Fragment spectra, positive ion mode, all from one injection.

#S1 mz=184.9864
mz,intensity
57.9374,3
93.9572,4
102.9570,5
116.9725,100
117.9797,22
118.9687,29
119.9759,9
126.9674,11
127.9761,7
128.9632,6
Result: Likely inorganic or metal-containing ion. (p = 0.80). It comes off at 626 s.

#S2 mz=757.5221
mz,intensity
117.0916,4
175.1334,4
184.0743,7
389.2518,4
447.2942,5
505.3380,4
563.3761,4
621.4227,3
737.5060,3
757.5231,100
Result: Ion formula probably C42H75N2NaO6P+. Another ion of the same compound would help confirm this. (p = 0.85). It comes off at 566 s.
Peak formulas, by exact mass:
117.0916 C6H13O2+
175.1334 C9H19O3+
757.5231 precursor

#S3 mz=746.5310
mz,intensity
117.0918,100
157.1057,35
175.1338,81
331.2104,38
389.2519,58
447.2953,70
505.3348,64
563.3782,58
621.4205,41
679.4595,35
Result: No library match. Candidate ion formulas, none certain: C40H77NO9P+ (91% of fragment height). It comes off at 566 s.

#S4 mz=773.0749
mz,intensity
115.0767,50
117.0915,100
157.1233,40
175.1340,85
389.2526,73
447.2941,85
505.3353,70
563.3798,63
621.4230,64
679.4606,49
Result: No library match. No formula scored well. It comes off at 580 s.

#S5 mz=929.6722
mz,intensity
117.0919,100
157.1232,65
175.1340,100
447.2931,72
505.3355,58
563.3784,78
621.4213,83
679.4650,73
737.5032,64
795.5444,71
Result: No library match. No formula scored well. It comes off at 649 s.

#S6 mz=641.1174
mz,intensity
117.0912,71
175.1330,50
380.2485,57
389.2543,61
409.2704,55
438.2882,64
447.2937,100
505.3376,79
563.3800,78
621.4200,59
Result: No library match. No formula scored well. It comes off at 659 s.

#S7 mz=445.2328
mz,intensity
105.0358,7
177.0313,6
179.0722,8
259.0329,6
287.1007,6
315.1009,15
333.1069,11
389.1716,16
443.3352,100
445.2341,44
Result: Ion formula probably C20H39NaO7P+. It comes off at 651 s.

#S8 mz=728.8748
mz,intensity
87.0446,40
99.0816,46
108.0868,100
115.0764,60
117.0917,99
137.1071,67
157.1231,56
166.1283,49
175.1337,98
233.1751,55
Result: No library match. No formula scored well. Small ions: 87.0446 C4H7O2+. It comes off at 623 s.

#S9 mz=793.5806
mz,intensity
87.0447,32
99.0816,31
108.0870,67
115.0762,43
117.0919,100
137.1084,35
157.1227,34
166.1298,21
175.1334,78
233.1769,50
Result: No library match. No formula scored well. Small ions: 137.1084 C8H13N2+, 87.0447 C4H7O2+. It comes off at 591 s.

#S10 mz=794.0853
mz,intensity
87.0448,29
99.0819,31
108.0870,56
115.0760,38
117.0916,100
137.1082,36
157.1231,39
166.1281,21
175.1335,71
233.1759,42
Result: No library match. No formula scored well. Small ions: 137.1082 C8H13N2+, 87.0448 C4H7O2+. It comes off at 592 s.

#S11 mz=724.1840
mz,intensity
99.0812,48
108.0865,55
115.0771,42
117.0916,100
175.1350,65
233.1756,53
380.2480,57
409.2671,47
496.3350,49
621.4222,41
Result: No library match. No formula scored well. It comes off at 604 s.

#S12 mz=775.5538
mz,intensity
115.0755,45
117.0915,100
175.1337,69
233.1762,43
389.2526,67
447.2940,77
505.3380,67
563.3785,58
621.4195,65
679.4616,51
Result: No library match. No formula scored well. It comes off at 582 s.

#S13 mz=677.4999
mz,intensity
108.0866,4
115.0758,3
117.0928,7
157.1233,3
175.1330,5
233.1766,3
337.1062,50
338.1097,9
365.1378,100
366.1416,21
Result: Ion formula probably C37H70N2NaO7+. A better scan would help confirm this. It comes off at 544 s.

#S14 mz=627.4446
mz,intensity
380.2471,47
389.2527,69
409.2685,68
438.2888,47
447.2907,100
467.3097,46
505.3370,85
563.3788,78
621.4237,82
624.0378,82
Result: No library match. No formula scored well. It comes off at 640 s.

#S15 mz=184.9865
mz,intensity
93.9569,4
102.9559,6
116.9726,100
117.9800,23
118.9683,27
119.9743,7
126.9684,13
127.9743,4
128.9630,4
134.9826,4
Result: Likely inorganic or metal-containing ion. (p = 0.80). It comes off at 659 s.

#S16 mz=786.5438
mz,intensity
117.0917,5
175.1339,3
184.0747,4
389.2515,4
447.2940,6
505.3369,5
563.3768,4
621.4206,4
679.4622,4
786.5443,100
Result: Ion formula probably C44H78NNaO7P+. Another ion of the same compound would help confirm this. (p = 0.73). It comes off at 579 s.
Peak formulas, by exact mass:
117.0917 C6H13O2+
175.1339 C9H19O3+
786.5443 precursor

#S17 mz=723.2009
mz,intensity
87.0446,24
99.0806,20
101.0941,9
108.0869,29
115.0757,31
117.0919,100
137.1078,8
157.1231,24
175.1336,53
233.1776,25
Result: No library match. No formula scored well. Small ions: 87.0446 C4H7O2+. It comes off at 624 s.

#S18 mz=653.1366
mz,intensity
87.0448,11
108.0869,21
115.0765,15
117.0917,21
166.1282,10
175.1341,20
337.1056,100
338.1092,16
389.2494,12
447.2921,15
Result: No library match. No formula scored well. Small ions: 87.0448 C4H7O2+. It comes off at 680 s.

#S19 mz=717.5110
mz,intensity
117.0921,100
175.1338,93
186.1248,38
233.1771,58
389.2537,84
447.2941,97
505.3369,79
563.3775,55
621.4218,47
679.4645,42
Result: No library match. Candidate ion formulas, none certain: C39H74O9P+ (96% of fragment height). It comes off at 555 s.

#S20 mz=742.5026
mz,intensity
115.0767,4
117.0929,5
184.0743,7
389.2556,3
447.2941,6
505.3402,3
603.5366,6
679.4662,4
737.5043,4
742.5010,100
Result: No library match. Candidate ion formulas, none certain: C40H73NO9P+ (86% of fragment height). Small ions: 117.0929 C6H13O2+. It comes off at 575 s.

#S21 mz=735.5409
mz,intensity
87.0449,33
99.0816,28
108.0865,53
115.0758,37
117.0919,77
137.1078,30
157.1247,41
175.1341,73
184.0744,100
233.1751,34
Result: Ion formula probably C42H76N2O6P+. A better scan would help confirm this. (p = 0.85). It comes off at 569 s.
Peak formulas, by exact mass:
87.0449 C4H7O2+
99.0816 C6H11O+
115.0758 C6H11O2+
117.0919 C6H13O2+

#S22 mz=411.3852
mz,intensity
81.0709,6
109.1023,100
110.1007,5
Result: Likely formula C26H50O3 ([M+H]+, ion C26H51O3+). A better scan would help confirm this. (p = 0.87). It comes off at 559 s.
Peak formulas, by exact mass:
81.0709 C6H9+
109.1023 C8H13+

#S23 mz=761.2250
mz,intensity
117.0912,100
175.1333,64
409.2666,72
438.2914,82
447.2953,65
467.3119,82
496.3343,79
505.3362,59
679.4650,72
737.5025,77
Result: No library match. No formula scored well. It comes off at 650 s.

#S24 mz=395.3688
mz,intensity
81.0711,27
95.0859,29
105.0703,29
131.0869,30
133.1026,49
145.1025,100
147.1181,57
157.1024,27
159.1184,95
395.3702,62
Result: Likely formula C29H50O2 ([M+H-2H2O]+, ion C29H47+). Likely class: Steroids and steroid derivatives. (p = 0.90). It comes off at 557 s.
Peak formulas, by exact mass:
81.0711 C6H9+
95.0859 C7H11+
105.0703 C8H9+
131.0869 C10H11+
133.1026 C10H13+
145.1025 C11H13+
147.1181 C11H15+
157.1024 C12H13+
159.1184 C12H15+
395.3702 precursor

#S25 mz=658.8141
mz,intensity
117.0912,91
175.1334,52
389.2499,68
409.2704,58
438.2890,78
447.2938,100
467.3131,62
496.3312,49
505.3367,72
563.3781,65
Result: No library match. No formula scored well. It comes off at 678 s.

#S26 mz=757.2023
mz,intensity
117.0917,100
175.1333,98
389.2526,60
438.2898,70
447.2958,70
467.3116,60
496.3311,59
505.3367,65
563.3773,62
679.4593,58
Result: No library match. No formula scored well. It comes off at 665 s.

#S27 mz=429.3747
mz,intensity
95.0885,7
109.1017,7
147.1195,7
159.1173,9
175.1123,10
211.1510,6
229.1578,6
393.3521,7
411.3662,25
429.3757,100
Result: Tentatively CCC(CCC(C)C1CCC2C3C(=O)C=C4CC(O)CCC4(C)C3CCC12C)C(C)C or a related isomer (C29H48O2, [M+H]+). Likely class: Steroids and steroid derivatives. (p = 0.50). It comes off at 568 s.
Chance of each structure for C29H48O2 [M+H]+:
0.24 CCC(CCC(C)C1CCC2C3C(=O)C=C4CC(O)CCC4(C)C3CCC12C)C(C)C
0.10 6alpha-hydroxystigmast-4-en-3-one, CCC(CCC(C)C1CCC2C3CC(O)C4=CC(=O)CCC4(C)C3CCC12C)C(C)C
0.05 CCC(CCC(C)C1CCC2C3C(C=O)=C4CC(O)CCC4(C)C3CCC12C)C(C)C
0.61 not listed
Peak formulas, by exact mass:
109.1017 C8H13+
159.1173 C12H15+
175.1123 C12H15O+
211.1510 C16H19+
229.1578 C16H21O+
393.3521 C29H45+ loss of 2 H2O
411.3662 C29H47O+ loss of H2O
429.3757 precursor

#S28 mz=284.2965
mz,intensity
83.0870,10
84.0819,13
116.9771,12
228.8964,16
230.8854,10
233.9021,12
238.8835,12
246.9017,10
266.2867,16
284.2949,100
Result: The ion is C18H38NO+. A better scan would help confirm this. It comes off at 559 s.

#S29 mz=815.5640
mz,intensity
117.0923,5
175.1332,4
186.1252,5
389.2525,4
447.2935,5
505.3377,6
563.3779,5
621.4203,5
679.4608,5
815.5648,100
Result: Ion formula probably C46H81NaO8P+. Another ion of the same compound would help confirm this. (p = 0.83). It comes off at 590 s.
Peak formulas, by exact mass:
117.0923 C6H13O2+
175.1332 C9H19O3+
505.3377 C28H51NaO4P+
815.5648 precursor

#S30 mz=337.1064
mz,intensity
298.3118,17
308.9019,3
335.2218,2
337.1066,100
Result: Ion formula probably C18H18NaO5+. A better scan would help confirm this. It comes off at 546 s.

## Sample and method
Source: Homo sapiens
Mass spectrometer: maXis
Preparation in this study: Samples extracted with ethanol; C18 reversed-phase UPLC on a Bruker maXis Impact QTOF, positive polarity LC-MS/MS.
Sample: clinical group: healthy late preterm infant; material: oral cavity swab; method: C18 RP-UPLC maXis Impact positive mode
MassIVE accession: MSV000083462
